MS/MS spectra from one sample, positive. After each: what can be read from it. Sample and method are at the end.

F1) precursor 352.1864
86.0680 9
91.0555 13 C7H7+
96.0541 10
104.0620 11 C8H8+•
107.0547 10
114.0897 35
115.0995 10
116.0688 12
120.0802 57 C8H10N+
122.0850 11
123.0412 12 C2H7N2O4+
129.1007 19
132.1006 11
135.0436 13 C8H7O2+
136.0757 61 C8H10NO+
143.0813 11 C6H11N2O2+
144.0800 12 C10H10N+
145.0352 17
147.1025 11 C7H15O3+
159.1133 67 C7H15N2O2+
162.0965 12
163.0403 19 C9H7O3+
166.0865 100 C9H12NO2+
166.1160 16
167.0901 24
187.1026 11
189.0972 10
189.1204 14
207.1095 33
212.0229 11
233.0923 13 C12H13N2O3+
235.1097 11
253.1172 35 C12H17N2O4+ (loss of C5H9NO)
258.1364 11 C15H18N2O2+•
319.0306 11
327.1627 11
ID: Likely formula C17H25N3O5 ([M+H]+, ion C17H26N3O5+). Estimated probability 0.80. Eluted at 278 s.
Structure candidates for C17H25N3O5 [M+H]+, most likely first: Ser-Val-Phe, CC(C)C(NC(=O)C(N)CO)C(=O)NC(Cc1ccccc1)C(=O)O (20%); Val-Ser-Phe, CC(C)C(N)C(=O)NC(CO)C(=O)NC(Cc1ccccc1)C(=O)O (10%); CCCC(N)C(=O)NC(CO)C(=O)NC(Cc1ccccc1)C(=O)O (in silico) (4%); not listed (66%)

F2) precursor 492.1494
81.0359 7
84.0792 12
91.0513 7
101.0298 7
110.0232 7 C5H4NO2+
116.0764 7
119.0464 13
120.0808 24 C8H10N+
124.0398 28 C6H6NO2+
129.1008 29
130.1111 7
136.0763 19 C8H10NO+
141.0699 8 C11H9+
147.0453 16 C9H7O2+
148.0462 10
157.1371 7
165.0507 7
170.0607 11 C11H8NO+
175.0398 62 C10H7O3+
175.0658 7
185.0696 8
186.1215 7
197.1302 9
207.0653 100 C11H11O4+
207.1198 10
208.0674 29
211.1483 10 C16H19+
215.1337 7
219.1451 10
225.1691 7
227.1086 9
287.1571 7
291.1161 7
303.2006 8
351.1107 10
412.0338 7
ID: Ion formula probably C23H26NO11+. Estimated probability 0.52. Eluted at 281 s.

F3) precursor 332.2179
81.0360 11
84.0418 10
86.0967 30 C5H12N+
87.0497 13
98.0614 8
110.0950 10
113.0788 9
116.1097 9
120.0815 11 C8H10N+
123.0450 24 C7H7O2+
128.1072 26 C7H14NO+
129.1046 13
131.0863 12 C10H11+
137.1007 14
143.1291 12
149.0956 10 C10H13O+
158.1024 11
162.0216 11
166.1245 11
173.1294 100 C8H17N2O2+
185.0265 10
193.0654 13
196.1484 10
201.1256 10
211.1329 16 C12H19O3+
212.9826 10
215.8826 9
219.1346 24 C9H19N2O4+
222.1152 19
231.1076 14
239.0689 22
257.0828 11
270.1650 15
278.1747 9
300.0843 9
314.1933 26
ID: Ion formula probably C15H30N3O5+. Estimated probability 0.52. Eluted at 285 s.
Structure candidates for C15H29N3O5 [M+H]+, most likely first: Ser-Leu-Leu, CC(C)CC(NC(=O)C(CC(C)C)NC(=O)C(N)CO)C(=O)O (23%); Thr-Val-Leu, CC(C)CC(NC(=O)C(NC(=O)C(N)C(C)O)C(C)C)C(=O)O (6%); Ser-Ile-Ile, CCC(C)C(NC(=O)C(NC(=O)C(N)CO)C(C)CC)C(=O)O (3%); not listed (68%)

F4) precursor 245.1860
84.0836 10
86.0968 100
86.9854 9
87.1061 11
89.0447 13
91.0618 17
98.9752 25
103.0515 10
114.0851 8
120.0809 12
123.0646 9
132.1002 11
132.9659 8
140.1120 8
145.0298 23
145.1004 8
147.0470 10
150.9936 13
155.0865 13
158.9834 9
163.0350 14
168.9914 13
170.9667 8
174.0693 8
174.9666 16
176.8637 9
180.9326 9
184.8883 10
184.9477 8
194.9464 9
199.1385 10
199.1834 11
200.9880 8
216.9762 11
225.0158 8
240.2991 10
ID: Ion formula probably C12H25N2O3+. Much of the strong signal is not assigned to this ion. Eluted at 269 s.

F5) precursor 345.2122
84.0470 15
84.0800 24 C5H10N+
86.0985 33
88.0419 17
91.0604 14
97.0623 14
98.0344 18 C3H4N3O+
100.0926 16
105.0297 13 C2H5N2O3+
116.0718 37 C5H10NO2+
124.0369 18
127.0865 26 C6H11N2O+
128.0743 13
129.1023 28 C6H13N2O+
132.1010 20 C6H14NO2+
134.0963 13 C9H12N+
140.9665 13
141.1041 29
142.0825 13
155.1150 14
166.0612 20 C7H8N3O2+
166.0862 89 C9H12NO2+
169.0972 61 C8H13N2O2+
179.0654 18 C5H11N2O5+
183.1135 14 C9H15N2O2+
187.1056 60
188.0607 18
195.1464 16 C6H19N4O3+
200.1399 40 C9H18N3O2+
211.1101 15 C13H13N3+•
212.0912 100 C10H14NO4+
214.1146 23
228.1360 14
229.1189 29 C10H17N2O4+
246.1450 21 C10H20N3O4+ (loss of C5H9NO)
279.0975 13
ID: Ion formula probably C15H29N4O5+. Estimated probability 0.78. Eluted at 263 s.
Structure candidates for C15H28N4O5 [M+H]+, most likely first: Asn-Ile-Val, CCC(C)C(NC(=O)C(N)CC(N)=O)C(=O)NC(C(=O)O)C(C)C (23%); Val-Asn-Ile, CCC(C)C(NC(=O)C(CC(N)=O)NC(=O)C(N)C(C)C)C(=O)O (8%); Ile-Asn-Val, CCC(C)C(N)C(=O)NC(CC(N)=O)C(=O)NC(C(=O)O)C(C)C (6%); CCCC(N)C(=O)NC(CC(N)=O)C(=O)NC(C(=O)O)C(C)CC (in silico) (4%); not listed (59%)

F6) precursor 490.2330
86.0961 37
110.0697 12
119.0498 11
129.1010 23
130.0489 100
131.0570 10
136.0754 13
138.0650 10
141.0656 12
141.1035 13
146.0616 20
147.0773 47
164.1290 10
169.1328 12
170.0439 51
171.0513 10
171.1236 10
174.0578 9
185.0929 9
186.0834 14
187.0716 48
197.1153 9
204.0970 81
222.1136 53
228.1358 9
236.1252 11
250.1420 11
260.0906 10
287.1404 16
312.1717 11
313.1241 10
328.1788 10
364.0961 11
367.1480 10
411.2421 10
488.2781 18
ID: By mass alone: 141.1035 C7H13N2O+, 86.0961 C5H12N+. Eluted at 285 s.

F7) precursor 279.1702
89.0354 6 C2H5N2O2+
91.0561 7
92.0206 5
93.0715 6
101.0917 5
103.0545 17 C8H7+
105.0761 5
107.0547 6
110.0683 9
110.9490 5
120.0805 100 C8H10N+
120.1101 7
121.0853 8
123.0536 10
128.0214 7
129.0697 5 C10H9+
135.0467 5
140.9842 5
146.0625 5
151.0743 5 C9H11O2+
162.0986 8
163.0353 7
166.1012 5
173.0582 5
175.0035 6
176.0055 5
176.0292 7
177.0573 13
177.9947 5
183.0141 9
186.9298 5
200.9807 6
216.9968 7
231.0252 7
239.0126 6
250.2132 7
ID: [M+H]+ of C15H22N2O3; a weak lead is Phenylalanylisoleucine, CCC(C)C(NC(=O)C(N)Cc1ccccc1)C(=O)O or something close to it. Likely class: Carboxylic acids and derivatives. Estimated probability 0.57. Eluted at 277 s.

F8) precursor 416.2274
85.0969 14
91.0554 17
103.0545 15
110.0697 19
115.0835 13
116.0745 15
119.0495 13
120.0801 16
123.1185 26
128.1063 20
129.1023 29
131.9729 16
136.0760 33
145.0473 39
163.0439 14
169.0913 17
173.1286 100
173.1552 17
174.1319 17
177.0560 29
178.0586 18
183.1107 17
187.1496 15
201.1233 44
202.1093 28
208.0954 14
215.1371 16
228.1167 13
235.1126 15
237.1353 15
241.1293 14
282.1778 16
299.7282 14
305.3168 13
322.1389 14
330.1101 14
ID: Ion formula probably C20H34NO8+. This scan alone may not settle the call. Much of the strong signal is not assigned to this ion. Eluted at 287 s.

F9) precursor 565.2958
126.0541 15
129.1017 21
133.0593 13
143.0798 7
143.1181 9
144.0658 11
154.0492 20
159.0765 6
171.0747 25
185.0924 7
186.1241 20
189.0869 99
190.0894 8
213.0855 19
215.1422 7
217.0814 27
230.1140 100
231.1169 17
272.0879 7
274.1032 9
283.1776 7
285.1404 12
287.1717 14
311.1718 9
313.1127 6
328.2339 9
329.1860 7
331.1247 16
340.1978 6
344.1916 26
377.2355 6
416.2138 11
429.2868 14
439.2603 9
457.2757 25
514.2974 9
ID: By mass alone: 144.0658 C6H10NO3+. Eluted at 267 s.

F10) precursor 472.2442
91.0543 3
100.0751 3
101.0713 3
112.0773 3
112.1172 3
119.0474 4
120.0823 5
123.0436 10 C7H7O2+
124.0478 3
129.1025 4 C6H13N2O+
135.0445 4 C8H7O2+
136.0745 11 C8H10NO+
145.0273 6
147.0431 4
163.0387 37 C9H7O3+
164.0429 7
165.0526 12 C7H7N3O2+•
175.0370 6
186.0896 3
194.1284 3
207.0654 14 C11H11O4+
222.1125 100 C12H16NO3+
223.1164 19
224.1171 4
227.1058 4
227.1715 3
234.1114 14 C13H16NO3+
235.1199 4
236.1358 3
239.1424 9 C17H19O+
293.1856 14 C16H25N2O3+
294.1899 3
310.2115 16 C16H28N3O3+
311.2166 3
454.2409 4
472.2439 37 C25H34N3O6+ (precursor)
ID: Tentatively O=C(C=Cc1ccc(O)c(O)c1)NCCCCNCCCNC(=O)CCc1ccc(O)c(O)c1 (C25H33N3O6, [M+H]+). Likely class: Phenols. Estimated probability 0.59. Eluted at 280 s.
Structure candidates for C25H33N3O6 [M+H]+, most likely first: O=C(C=Cc1ccc(O)c(O)c1)NCCCCNCCCNC(=O)CCc1ccc(O)c(O)c1 (59%); not listed (41%)

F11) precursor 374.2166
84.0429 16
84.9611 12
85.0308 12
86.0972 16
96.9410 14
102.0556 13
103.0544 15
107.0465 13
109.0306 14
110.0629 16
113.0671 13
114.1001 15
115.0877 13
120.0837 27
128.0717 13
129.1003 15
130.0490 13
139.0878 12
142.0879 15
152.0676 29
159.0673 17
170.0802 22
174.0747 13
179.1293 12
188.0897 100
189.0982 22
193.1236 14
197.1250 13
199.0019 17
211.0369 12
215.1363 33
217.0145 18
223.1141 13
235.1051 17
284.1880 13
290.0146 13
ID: By mass alone: 139.0878 C7H11N2O+, 128.0717 C6H10NO2+, 115.0877 C5H11N2O+, 103.0544 C8H7+, 102.0556 C4H8NO2+, 86.0972 C5H12N+. Eluted at 282 s.

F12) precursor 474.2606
123.0444 12 C7H7O2+ from *Cc1ccc(O)c(O)c1
165.0549 13 C9H9O3+ from *C(=O)CCc1ccc(O)c(O)c1
222.1132 100 C12H16NO3+ from *CCCNC(=O)CCc1ccc(O)c(O)c1
223.1161 13
236.1286 9 C13H18NO3+ from *CCCCNC(=O)CCc1ccc(O)c(O)c1
293.1859 4
310.2130 2
456.2483 2
457.2345 2
474.2602 45 C25H36N3O6+ (precursor)
ID: [M+H]+ of C25H35N3O6, probably Di-dihydrocaffeoyl spermidine, O=C(CCc1ccc(O)c(O)c1)NCCCCNCCCNC(=O)CCc1ccc(O)c(O)c1. Likely class: Phenols. Estimated probability 0.81. Eluted at 268 s.
Structure candidates for C25H35N3O6 [M+H]+, most likely first: Di-dihydrocaffeoyl spermidine, O=C(CCc1ccc(O)c(O)c1)NCCCCNCCCNC(=O)CCc1ccc(O)c(O)c1 (81%); NCCCCN(CCCNC(=O)CCc1ccc(O)c(O)c1)C(=O)CCc1ccc(O)c(O)c1 (6%); NCCCNCCCCN(C(=O)CCc1ccc(O)c(O)c1)C(=O)CCc1ccc(O)c(O)c1 (3%); NCCCN(CCCCNC(=O)CCc1ccc(O)c(O)c1)C(=O)CCc1ccc(O)c(O)c1 (3%); not listed (7%)

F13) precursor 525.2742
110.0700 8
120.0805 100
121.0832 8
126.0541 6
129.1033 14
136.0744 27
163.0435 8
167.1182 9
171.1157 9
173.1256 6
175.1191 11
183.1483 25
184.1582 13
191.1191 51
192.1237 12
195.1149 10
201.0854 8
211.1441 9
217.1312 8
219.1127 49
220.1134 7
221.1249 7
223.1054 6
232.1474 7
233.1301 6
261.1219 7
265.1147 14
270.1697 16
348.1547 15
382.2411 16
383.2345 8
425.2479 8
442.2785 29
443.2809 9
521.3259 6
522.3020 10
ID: By mass alone: 129.1033 C6H13N2O+, 120.0805 C8H10N+. Eluted at 294 s.

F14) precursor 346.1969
82.0756 3
84.0837 6
85.9537 2
88.0384 6 C3H6NO2+
96.0842 3
98.0239 7 C4H4NO2+
99.0920 5 C5H11N2+
105.0746 3
113.9727 2
116.0378 4
120.0801 6 C8H10N+
124.0740 3
127.0867 21 C6H11N2O+
128.0700 10 C6H10NO2+
129.0731 3
132.1023 5 C6H14NO2+
141.1021 4 C7H13N2O+
142.0856 50 C7H12NO2+
143.0902 9
145.9784 2
147.0416 2
152.0679 6
163.0375 3
169.0963 8 C8H13N2O2+
170.0807 13 C8H12NO3+
171.9588 3
187.1072 100 C8H15N2O3+
188.1108 7
189.1091 3
191.0929 2
194.0868 3
198.0774 3
201.1258 4
213.0869 2
215.1054 5
252.1543 3
ID: [M+H]+ of C15H27N3O6; a weak lead is Asp-Val-Leu, CC(C)CC(NC(=O)C(NC(=O)C(N)CC(=O)O)C(C)C)C(=O)O or something close to it. Likely class: Polypeptides. Estimated probability 0.50. Eluted at 265 s.
Structure candidates for C15H27N3O6 [M+H]+, most likely first: Asp-Val-Leu, CC(C)CC(NC(=O)C(NC(=O)C(N)CC(=O)O)C(C)C)C(=O)O (17%); Asp-Val-Ile, CCC(C)C(NC(=O)C(NC(=O)C(N)CC(=O)O)C(C)C)C(=O)O (8%); not listed (75%)

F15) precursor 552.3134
84.0837 6
86.0967 15 C5H12N+
96.0854 5
110.0698 21
120.0779 13
129.0991 7
130.0512 7 C5H8NO3+
136.0758 6 C8H10NO+
139.0871 5 C7H11N2O+
143.1171 18 C7H15N2O+
147.0695 5
156.0764 100 C6H10N3O2+
157.0815 11
159.0864 5
166.0837 6
171.0745 15 C5H9N5O2+•
177.0532 13
185.1295 6 C9H17N2O2+
187.0753 5 C12H11O2+
201.1244 5 C9H17N2O3+
223.1542 5
230.1482 6
251.1492 10
256.1648 41 C12H22N3O3+
257.1675 7
269.1601 33
277.1151 5 C9H17N4O6+
279.1243 8
284.1609 24
307.1365 5 C9H19N6O6+
371.7377 6
377.4022 5
393.1403 6 C17H21N4O7+
397.2494 6
483.3453 5
552.3109 15 C25H42N7O7+ (precursor)
ID: Likely formula C25H41N7O7 ([M+H]+, ion C25H42N7O7+). This scan alone may not settle the call. Estimated probability 0.82. Eluted at 288 s.

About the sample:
Source: Solanum tuberosum
Mass spectrometer: maXis Impact
Sample: strain: Atlantic; treatment: raw (unprocessed); flesh color: White; material: potato tuber; method: C18 reversed-phase, positive polarity, maXis Impact
Title: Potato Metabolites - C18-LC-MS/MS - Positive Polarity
Keywords: Potato metabolites
MassIVE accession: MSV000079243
